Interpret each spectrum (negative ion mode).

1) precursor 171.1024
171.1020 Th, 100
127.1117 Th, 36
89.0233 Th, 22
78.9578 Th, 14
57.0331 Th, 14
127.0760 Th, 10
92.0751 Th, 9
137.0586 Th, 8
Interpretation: Tentative composition C9H15O3-. This scan alone may not settle the call. Estimated probability 0.70. The spectrum may be mixed. Retention 97 s. Collision energy 24.
Assigned peaks: 171.1020 C9H15O3- (precursor); 127.1117 C8H15O-; 127.0760 C7H11O2-; 89.0233 C3H5O3-

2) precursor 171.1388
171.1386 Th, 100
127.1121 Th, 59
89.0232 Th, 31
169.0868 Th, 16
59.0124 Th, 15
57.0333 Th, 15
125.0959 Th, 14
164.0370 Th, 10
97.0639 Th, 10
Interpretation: No confident match or formula. The spectrum may be mixed. Retention 93 s. Collision energy 24.

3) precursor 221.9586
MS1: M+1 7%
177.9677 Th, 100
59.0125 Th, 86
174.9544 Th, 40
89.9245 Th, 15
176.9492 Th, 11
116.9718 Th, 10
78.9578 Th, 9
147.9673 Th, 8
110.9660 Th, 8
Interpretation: Likely inorganic or metal-containing ion. Estimated probability 0.80. Retention 94 s. Collision energy 24.

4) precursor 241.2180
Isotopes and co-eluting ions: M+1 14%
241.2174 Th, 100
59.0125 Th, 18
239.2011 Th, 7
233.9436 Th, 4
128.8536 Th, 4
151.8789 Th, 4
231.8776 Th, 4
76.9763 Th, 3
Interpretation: Tentative composition C15H29O2-. This scan alone may not settle the call. Retention 96 s. Collision energy 24.

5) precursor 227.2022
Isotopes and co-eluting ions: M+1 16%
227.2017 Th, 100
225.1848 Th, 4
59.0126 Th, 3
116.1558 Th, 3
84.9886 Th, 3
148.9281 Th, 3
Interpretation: Tentative composition C14H27O2-. This scan alone may not settle the call. Retention 95 s. Collision energy 24.

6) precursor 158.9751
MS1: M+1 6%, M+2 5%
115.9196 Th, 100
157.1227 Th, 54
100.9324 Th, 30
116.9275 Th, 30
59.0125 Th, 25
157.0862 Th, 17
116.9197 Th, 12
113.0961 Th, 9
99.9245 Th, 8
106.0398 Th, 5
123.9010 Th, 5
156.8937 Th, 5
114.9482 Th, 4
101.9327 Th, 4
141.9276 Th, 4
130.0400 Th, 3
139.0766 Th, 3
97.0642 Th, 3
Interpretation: Likely inorganic or metal-containing ion. Estimated probability 0.80. Retention 96 s. Collision energy 24.

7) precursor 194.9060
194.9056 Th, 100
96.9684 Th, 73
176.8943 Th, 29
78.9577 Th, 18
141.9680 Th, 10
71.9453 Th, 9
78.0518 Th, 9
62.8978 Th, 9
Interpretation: Likely inorganic or metal-containing ion. This scan alone may not settle the call. Estimated probability 0.78. The spectrum may be mixed. Retention 96 s. Collision energy 24.

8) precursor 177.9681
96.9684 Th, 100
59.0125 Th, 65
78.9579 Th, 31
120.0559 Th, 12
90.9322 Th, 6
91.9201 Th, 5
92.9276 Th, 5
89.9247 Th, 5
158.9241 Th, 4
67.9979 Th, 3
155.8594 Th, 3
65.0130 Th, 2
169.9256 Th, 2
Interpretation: Likely inorganic or metal-containing ion. Estimated probability 0.80. Retention 93 s. Collision energy 24.

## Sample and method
Source: Homo sapiens
Instrument: Thermo Q Exactive Orbitrap
Preparation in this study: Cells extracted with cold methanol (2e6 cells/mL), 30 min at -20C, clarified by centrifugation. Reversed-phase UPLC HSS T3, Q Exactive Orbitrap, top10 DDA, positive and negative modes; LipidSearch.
Genotype: IFITM3 overexpression
Strain: K562
Material: cultured cells
Run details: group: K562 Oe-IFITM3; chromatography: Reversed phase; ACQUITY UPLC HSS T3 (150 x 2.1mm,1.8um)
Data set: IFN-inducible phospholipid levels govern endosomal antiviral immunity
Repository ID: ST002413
